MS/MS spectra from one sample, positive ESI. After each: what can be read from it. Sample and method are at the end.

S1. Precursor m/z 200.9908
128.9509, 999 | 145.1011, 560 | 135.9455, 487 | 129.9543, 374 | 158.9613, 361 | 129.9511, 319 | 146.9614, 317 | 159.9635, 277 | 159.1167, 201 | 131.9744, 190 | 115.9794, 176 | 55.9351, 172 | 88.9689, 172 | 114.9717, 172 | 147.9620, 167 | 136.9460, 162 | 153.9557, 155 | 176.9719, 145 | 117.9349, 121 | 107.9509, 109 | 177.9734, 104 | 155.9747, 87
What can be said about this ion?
Likely inorganic or metal-containing ion. Confidence 0.80. Retention time: 660 s.

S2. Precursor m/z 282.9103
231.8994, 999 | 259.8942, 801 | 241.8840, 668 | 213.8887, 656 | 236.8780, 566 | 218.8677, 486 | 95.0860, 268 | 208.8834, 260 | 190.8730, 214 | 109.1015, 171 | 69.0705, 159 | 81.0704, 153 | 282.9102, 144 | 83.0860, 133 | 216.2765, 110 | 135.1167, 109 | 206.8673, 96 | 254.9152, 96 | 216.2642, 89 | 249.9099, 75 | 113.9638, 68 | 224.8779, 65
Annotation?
Likely inorganic or metal-containing ion. Confidence 0.80. Retention time: 661 s.

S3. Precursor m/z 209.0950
192.0686, 999 C7H14NO3S+ (NH3 lost) | 209.0950, 682 C7H17N2O3S+ precursor | 173.0740, 520 C7H13N2OS+ (2 H2O lost) | 72.0450, 424 C3H6NO+ (C4H11NO2S lost) | 120.0477, 268 C4H10NOS+ (C3H7NO2 lost) | 191.0846, 228 C7H15N2O2S+ (H2O lost) | 138.0581, 173 C4H12NO2S+ (C3H5NO lost) | 84.9602, 156 | 117.9597, 96 | 96.9957, 88 CH5O3S+ (C6H12N2 lost) | 164.0738, 72 C6H14NO2S+ (CH3NO lost) | 181.1001, 54 C6H17N2O2S+ (CO lost) | 150.0217, 51 C4H8NO3S+ (C3H9N lost) | 125.9862, 37 | 145.0791, 34 | 203.9382, 32 | 146.0634, 31 | 126.9899, 24 | 121.1013, 22 | 191.1069, 20 | 126.9720, 19 | 167.9748, 19
Identity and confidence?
Best ion formula, uncertain: C7H17N2O3S+. This spectrum alone may not be enough to confirm it. Confidence 0.78. Retention time: 663 s.

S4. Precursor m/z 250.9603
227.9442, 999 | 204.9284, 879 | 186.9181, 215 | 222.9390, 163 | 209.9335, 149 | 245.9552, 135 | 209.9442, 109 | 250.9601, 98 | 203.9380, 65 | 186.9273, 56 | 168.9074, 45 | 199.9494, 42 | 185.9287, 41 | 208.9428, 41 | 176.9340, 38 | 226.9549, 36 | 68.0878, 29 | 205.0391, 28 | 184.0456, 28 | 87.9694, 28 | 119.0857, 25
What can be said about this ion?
Likely inorganic or metal-containing ion. Confidence 0.80. Retention time: 663 s.

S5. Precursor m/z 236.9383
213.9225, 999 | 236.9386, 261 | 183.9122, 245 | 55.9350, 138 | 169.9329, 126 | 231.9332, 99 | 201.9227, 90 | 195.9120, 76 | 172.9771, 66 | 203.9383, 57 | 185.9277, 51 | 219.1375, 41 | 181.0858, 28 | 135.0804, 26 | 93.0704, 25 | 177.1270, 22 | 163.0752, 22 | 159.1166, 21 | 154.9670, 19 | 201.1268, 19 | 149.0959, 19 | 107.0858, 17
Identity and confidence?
Likely inorganic or metal-containing ion. Confidence 0.80. Retention time: 660 s.

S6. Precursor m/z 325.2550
95.0164, 999 | 325.2552, 865 C20H37OS+ precursor | 77.0059, 556 C2H5OS+ | 95.0860, 208 C7H11+ | 81.0704, 167 C6H9+ | 109.1014, 143 C8H13+ | 75.0267, 130 C3H7S+ | 93.0370, 121 C3H9OS+ | 247.2418, 102 C18H31+ (C2H6OS lost) | 118.0322, 90 | 307.2444, 90 | 117.0366, 73 C5H9OS+ | 69.0704, 71 C5H9+ | 83.0859, 68 C6H11+ | 131.0525, 64 C6H11OS+ (C14H26 lost) | 217.9314, 62 | 67.0549, 60 C5H7+ | 123.1170, 54 C9H15+ | 145.0681, 51 C7H13OS+ (C13H24 lost) | 173.0996, 48 C9H17OS+ (C11H20 lost) | 137.1324, 46 C10H17+ (C10H20OS lost) | 187.1152, 43 C10H19OS+ (C10H18 lost)
Annotation?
Best ion formula, uncertain: C20H37OS+. This ion alone may not settle the call. Confidence 0.63. Retention time: 663 s.

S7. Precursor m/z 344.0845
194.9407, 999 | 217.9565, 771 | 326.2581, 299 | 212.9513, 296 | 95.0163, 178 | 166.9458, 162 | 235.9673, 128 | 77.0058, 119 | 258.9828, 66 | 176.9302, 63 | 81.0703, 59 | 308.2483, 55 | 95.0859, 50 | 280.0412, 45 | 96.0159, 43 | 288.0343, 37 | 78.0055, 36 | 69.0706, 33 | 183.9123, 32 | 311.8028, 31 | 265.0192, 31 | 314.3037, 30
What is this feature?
Small ions: 95.0859 C7H11+, 81.0703 C6H9+. Retention time: 660 s.

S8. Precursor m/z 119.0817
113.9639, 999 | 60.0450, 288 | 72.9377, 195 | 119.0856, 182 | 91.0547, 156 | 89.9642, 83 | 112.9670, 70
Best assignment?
Best ion formula, uncertain: C4H11N2O2+. Much of the strong signal is not assigned to this ion. Retention time: 662 s.

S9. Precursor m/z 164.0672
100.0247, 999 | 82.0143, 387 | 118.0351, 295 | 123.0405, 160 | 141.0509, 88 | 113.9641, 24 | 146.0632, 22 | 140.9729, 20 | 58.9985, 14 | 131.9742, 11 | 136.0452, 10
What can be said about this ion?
Reads as magnesium adduct ion (MgC6H10N3O+). Confidence 0.56. Retention time: 665 s.

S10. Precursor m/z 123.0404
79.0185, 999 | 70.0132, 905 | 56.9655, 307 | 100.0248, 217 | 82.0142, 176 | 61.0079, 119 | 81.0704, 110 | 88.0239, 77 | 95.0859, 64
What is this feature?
Reads as magnesium adduct ion (MgC4H7N2O+). Confidence 0.75. Retention time: 666 s.

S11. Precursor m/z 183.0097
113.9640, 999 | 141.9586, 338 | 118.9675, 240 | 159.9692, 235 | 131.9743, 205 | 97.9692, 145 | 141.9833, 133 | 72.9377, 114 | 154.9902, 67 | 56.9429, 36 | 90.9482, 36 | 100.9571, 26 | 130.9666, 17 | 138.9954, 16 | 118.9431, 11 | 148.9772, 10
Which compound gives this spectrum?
Likely inorganic or metal-containing ion. Confidence 0.80. Retention time: 664 s.

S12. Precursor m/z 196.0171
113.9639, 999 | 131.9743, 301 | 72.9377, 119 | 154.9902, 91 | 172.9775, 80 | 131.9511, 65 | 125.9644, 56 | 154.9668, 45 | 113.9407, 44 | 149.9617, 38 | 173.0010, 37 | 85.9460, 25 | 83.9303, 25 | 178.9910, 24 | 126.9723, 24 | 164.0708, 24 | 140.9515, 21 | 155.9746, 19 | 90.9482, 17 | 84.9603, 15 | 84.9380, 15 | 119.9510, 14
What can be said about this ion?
Likely inorganic or metal-containing ion. Confidence 0.80. Retention time: 664 s.

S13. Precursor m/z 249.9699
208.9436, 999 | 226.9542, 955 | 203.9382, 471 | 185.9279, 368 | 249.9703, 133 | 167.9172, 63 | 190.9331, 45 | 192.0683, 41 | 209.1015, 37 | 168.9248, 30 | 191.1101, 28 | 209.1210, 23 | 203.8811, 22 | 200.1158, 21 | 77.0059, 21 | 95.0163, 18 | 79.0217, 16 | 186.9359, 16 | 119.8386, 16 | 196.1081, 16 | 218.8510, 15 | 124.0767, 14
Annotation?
Likely inorganic or metal-containing ion. Confidence 0.80. Retention time: 660 s.

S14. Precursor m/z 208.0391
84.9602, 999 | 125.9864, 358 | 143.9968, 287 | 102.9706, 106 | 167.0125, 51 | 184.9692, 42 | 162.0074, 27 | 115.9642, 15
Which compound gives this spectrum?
Reads as calcium adduct ion (CaC7H10N3O2+). Confidence 0.80. Retention time: 663 s.

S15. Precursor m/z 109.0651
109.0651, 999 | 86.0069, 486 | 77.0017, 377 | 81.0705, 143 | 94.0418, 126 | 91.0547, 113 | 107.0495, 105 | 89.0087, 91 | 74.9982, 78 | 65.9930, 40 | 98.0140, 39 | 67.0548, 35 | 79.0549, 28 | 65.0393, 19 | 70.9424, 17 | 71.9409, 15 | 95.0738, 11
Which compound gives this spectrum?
Likely formula C7H8O ([M+H]+, ion C7H9O+). Retention time: 667 s.

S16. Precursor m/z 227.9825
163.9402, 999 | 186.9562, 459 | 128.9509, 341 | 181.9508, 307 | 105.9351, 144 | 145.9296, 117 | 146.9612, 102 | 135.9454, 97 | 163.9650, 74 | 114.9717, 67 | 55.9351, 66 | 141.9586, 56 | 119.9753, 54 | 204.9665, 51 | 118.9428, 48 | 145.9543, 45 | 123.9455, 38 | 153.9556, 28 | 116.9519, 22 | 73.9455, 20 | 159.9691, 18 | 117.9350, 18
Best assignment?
Likely inorganic or metal-containing ion. Confidence 0.80. Retention time: 665 s.

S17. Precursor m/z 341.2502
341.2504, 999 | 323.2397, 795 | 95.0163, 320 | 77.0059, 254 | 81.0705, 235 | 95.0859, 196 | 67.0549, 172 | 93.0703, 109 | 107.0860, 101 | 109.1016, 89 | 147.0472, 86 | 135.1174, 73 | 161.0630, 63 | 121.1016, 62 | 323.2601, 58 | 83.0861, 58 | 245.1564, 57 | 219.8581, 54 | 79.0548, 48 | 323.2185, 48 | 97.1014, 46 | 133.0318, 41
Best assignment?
Small ions: 135.1174 C10H15+, 121.1016 C9H13+, 109.1016 C8H13+, 107.0860 C8H11+, 97.1014 C7H13+, 95.0859 C7H11+, 93.0703 C7H9+, 83.0861 C6H11+, 81.0705 C6H9+, 79.0548 C6H7+, 67.0549 C5H7+. Retention time: 660 s.

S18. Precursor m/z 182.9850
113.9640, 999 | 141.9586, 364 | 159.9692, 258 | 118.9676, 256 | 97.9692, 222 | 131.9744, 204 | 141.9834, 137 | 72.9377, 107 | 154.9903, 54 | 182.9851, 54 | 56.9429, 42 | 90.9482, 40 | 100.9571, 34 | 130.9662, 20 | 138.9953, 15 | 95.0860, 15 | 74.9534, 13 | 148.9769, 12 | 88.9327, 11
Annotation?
Reads as iron adduct ion (FeC5H7N2O2+). Confidence 0.93. Retention time: 663 s.

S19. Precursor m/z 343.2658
325.2555, 999 | 95.0164, 748 C2H7O2S+ | 77.0059, 478 C2H5OS+ | 95.0860, 217 C7H11+ | 81.0704, 211 C6H9+ | 343.2663, 205 C20H39O2S+ precursor | 67.0548, 155 C5H7+ | 109.1015, 92 C8H13+ | 307.2457, 88 C20H35S+ (2 H2O lost) | 83.0861, 78 C6H11+ | 97.1017, 74 C7H13+ | 123.1171, 72 C9H15+ | 69.0705, 70 C5H9+ | 287.2035, 67 | 118.0322, 63 | 247.2418, 55 C18H31+ (C2H8O2S lost) | 273.1876, 52 | 55.0549, 51 C4H7+ | 57.0705, 50 C4H9+ | 159.0839, 42 C8H15OS+ (C12H24O lost) | 131.0524, 37 | 71.0860, 34
What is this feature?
Likely formula C20H38O2S ([M+H]+, ion C20H39O2S+). Confidence 0.75. Retention time: 661 s.
Possible structures for C20H38O2S [M+H]+ (probability): CCCCCC=CCC=CCCCCCCCCS(=O)CCO (in silico), p=0.18 | none of these, p=0.82

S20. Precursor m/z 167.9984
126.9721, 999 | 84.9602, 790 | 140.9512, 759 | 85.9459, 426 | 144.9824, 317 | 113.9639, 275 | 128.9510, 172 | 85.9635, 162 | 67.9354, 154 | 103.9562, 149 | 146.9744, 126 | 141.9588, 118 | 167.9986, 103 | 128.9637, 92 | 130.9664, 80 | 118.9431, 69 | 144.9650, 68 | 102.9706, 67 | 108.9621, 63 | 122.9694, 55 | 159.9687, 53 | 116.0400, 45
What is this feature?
Likely inorganic or metal-containing ion. Confidence 0.80. Retention time: 667 s.

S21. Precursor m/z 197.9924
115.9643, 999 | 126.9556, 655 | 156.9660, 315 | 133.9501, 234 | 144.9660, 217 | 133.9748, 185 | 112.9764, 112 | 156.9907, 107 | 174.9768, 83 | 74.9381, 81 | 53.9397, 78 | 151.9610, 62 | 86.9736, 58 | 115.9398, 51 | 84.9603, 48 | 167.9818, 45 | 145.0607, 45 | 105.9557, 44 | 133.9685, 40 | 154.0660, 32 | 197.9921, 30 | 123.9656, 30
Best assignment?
Likely inorganic or metal-containing ion. Confidence 0.80. Retention time: 664 s.

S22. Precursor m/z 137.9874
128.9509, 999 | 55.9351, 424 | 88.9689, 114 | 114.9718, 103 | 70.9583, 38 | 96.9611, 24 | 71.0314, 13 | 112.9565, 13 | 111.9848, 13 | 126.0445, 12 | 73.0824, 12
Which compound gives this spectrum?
Likely inorganic or metal-containing ion. Confidence 0.80. Retention time: 661 s.

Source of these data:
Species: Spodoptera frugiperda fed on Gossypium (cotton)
MS platform: Q Exactive
Preparation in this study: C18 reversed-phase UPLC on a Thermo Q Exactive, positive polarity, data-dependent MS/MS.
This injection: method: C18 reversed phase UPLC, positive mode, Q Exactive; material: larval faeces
Title: Massive Cotton pos gutcontent faeces
Accession: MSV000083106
